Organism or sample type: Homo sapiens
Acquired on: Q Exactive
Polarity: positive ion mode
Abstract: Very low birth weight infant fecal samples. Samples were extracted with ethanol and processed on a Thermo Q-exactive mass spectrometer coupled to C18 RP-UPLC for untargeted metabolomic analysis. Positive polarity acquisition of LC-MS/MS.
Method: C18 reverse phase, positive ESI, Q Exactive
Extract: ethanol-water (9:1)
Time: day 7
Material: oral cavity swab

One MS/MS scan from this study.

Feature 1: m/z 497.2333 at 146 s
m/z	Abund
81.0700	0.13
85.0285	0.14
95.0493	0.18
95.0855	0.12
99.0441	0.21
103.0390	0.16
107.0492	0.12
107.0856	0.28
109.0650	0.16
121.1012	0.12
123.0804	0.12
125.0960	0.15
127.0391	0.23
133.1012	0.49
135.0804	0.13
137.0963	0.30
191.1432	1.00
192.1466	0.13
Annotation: Small ions: 107.0856 C8H11+, 103.0390 C4H7O3+, 95.0855 C7H11+, 85.0285 C4H5O2+, 81.0700 C6H9+. Candidate ion formulas, none certain: C20H37N2O12+ (100% of fragment height). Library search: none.
